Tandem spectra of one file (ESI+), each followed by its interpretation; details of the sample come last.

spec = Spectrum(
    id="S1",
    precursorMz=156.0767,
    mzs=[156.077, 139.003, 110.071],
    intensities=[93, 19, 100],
    ion=["C6H10N3O2+ precursor", "", "C5H8N3+ loss of CH2O2"]
)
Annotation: C6H10N3O2+; most likely C6H9N3O2 as [M+H]+. No structure assigned. A better scan would help confirm this. (p = 0.87).
Ranked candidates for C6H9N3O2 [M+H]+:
  histidine, NC(Cc1c[nH]cn1)C(=O)O 0.35
  3-(1-Pyrazolyl)-alanine, NC(Cn1cccn1)C(=O)O 0.04
  something else 0.61

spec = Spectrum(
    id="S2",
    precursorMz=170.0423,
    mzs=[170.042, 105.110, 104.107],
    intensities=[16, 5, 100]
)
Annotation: Composition C5H9NNaO4+; not identified further. This ion alone may not settle the call. Some main peaks are unassigned, so the spectrum may be mixed.

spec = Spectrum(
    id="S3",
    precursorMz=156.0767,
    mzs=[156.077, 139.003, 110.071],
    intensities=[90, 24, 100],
    ion=["C6H10N3O2+ precursor", "", "C5H8N3+ loss of CH2O2"]
)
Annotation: C6H10N3O2+; most likely C6H9N3O2 as [M+H]+. No structure assigned. A better scan would help confirm this. (p = 0.87).
Ranked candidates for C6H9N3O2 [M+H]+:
  histidine, NC(Cc1c[nH]cn1)C(=O)O 0.35
  3-(1-Pyrazolyl)-alanine, NC(Cn1cccn1)C(=O)O 0.04
  something else 0.61

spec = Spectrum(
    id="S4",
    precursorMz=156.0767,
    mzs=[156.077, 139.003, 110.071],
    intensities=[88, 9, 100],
    ion=["C6H10N3O2+ precursor", "", "C5H8N3+ loss of CH2O2"]
)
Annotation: C6H10N3O2+; most likely C6H9N3O2 as [M+H]+. No structure assigned. A better scan would help confirm this. (p = 0.87).
Ranked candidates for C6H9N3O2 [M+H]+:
  histidine, NC(Cc1c[nH]cn1)C(=O)O 0.35
  3-(1-Pyrazolyl)-alanine, NC(Cn1cccn1)C(=O)O 0.04
  something else 0.61

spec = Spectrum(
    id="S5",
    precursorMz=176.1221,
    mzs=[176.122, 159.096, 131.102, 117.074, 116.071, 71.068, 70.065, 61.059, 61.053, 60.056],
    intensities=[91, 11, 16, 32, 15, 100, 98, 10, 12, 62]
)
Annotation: Composition C6H15N4O2+; not identified further. Likely class: Carboxylic acids and derivatives. The selected precursor is its M+1 isotope peak. (p = 0.98).

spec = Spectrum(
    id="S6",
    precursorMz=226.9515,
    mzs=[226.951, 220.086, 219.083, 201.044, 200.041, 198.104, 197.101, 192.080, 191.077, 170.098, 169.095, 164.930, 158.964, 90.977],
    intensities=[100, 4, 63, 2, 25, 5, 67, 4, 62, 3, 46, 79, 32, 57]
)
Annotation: Likely salt cluster ion: C3HO4F3Na3+. A better scan would help confirm this. (p = 0.95).

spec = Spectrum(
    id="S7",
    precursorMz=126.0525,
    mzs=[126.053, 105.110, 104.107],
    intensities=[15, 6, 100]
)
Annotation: Composition C4H9NNaO2+; not identified further. This ion alone may not settle the call. Some main peaks are unassigned, so the spectrum may be mixed.

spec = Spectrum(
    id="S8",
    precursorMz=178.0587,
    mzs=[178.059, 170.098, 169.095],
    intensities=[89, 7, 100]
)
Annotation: Composition C6H9N3NaO2+; not identified further. A better scan would help confirm this.

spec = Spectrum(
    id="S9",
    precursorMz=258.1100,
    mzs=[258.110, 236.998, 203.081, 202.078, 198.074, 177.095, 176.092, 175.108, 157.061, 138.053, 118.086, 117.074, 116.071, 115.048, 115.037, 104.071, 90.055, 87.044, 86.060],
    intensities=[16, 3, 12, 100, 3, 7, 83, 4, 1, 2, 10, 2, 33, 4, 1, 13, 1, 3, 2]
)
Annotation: Composition C8H21NO6P+; not identified further. A better scan would help confirm this.

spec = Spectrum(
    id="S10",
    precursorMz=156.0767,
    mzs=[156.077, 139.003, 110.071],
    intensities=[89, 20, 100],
    ion=["C6H10N3O2+ precursor", "", "C5H8N3+ loss of CH2O2"]
)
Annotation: C6H10N3O2+; most likely C6H9N3O2 as [M+H]+. No structure assigned. A better scan would help confirm this. (p = 0.87).
Ranked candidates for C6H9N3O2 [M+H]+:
  histidine, NC(Cc1c[nH]cn1)C(=O)O 0.35
  3-(1-Pyrazolyl)-alanine, NC(Cn1cccn1)C(=O)O 0.04
  something else 0.61

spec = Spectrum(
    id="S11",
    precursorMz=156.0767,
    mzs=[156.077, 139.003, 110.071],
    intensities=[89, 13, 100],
    ion=["C6H10N3O2+ precursor", "", "C5H8N3+ loss of CH2O2"]
)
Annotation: C6H10N3O2+; most likely C6H9N3O2 as [M+H]+. No structure assigned. A better scan would help confirm this. (p = 0.87).
Ranked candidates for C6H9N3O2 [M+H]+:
  histidine, NC(Cc1c[nH]cn1)C(=O)O 0.35
  3-(1-Pyrazolyl)-alanine, NC(Cn1cccn1)C(=O)O 0.04
  something else 0.61

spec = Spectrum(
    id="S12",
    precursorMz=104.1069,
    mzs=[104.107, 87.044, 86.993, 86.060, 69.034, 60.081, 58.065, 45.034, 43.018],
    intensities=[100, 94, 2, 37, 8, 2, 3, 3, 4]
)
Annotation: Composition C5H14NO+; not identified further. Possibly formed in the source.

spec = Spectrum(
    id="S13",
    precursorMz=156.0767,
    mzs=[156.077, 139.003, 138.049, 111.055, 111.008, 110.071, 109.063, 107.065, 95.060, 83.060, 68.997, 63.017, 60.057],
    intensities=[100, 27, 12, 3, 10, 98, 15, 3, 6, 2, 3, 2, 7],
    ion=["C6H10N3O2+ precursor", "", "", "", "", "C5H8N3+ loss of CH2O2", "C5H7N3+•", "", "C5H7N2+ loss of CH3NO2", "", "", "", ""]
)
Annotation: [M+H]+ of C6H9N3O2; best candidate, uncertain: histidine, NC(Cc1c[nH]cn1)C(=O)O. Likely class: Carboxylic acids and derivatives. (p = 0.68).
Ranked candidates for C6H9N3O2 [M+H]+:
  histidine, NC(Cc1c[nH]cn1)C(=O)O 0.68
  something else 0.32

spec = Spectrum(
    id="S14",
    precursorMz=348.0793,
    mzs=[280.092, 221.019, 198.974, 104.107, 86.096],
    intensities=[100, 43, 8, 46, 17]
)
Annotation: By mass alone: 104.107 C5H14NO+, 86.096 C5H12N+. Commonly read as 104.107 (choline), 86.096 (leucine or isoleucine immonium), though other structures fit. Formula: undetermined. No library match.

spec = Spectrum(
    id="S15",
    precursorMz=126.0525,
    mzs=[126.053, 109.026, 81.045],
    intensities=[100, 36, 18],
    ion=["C4H9NNaO2+ precursor", "C4H6NaO2+ loss of NH3", ""]
)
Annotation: [M+Na]+ of C4H9NO2; best candidate, uncertain: gamma-Aminobutyric acid, NCCCC(=O)O. This ion alone may not settle the call. (p = 0.69).

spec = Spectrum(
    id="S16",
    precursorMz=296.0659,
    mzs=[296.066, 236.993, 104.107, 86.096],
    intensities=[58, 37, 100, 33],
    ion=["C8H20KNO6P+ precursor", "C5H11KO6P+ (*CCOP(=O)([O-])OCC(O)CO)", "C5H14NO+ choline", "C5H12N+"]
)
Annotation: Likely Glycero-3-phosphocholine, C[N+](C)(C)CCOP(=O)([O-])OCC(O)CO (C8H20NO6P, [M+K]+). Likely class: Glycerophospholipids. (p = 0.87).
Ranked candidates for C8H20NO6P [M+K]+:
  Glycero-3-phosphocholine, C[N+](C)(C)CCOP(=O)([O-])OCC(O)CO 0.87
  something else 0.13

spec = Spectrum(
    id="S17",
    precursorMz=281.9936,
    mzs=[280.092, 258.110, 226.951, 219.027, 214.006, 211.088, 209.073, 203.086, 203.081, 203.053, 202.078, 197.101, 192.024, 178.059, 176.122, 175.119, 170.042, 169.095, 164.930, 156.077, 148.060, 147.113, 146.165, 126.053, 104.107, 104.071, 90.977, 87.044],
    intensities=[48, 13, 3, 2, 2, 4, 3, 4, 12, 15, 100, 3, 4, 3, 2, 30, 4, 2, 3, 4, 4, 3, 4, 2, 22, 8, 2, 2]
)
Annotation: Formula: undetermined. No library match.

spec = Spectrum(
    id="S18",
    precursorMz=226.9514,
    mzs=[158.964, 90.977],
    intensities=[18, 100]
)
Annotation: Likely salt cluster ion: C3HO4F3Na3+. (p = 0.97).

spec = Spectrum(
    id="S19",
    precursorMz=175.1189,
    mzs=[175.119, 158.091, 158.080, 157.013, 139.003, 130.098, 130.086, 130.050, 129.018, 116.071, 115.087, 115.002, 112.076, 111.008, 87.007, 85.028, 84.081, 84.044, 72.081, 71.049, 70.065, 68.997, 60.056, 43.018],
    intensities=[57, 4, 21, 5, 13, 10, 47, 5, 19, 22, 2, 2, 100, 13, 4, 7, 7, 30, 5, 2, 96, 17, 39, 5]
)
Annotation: Composition C6H15N4O2+; not identified further.
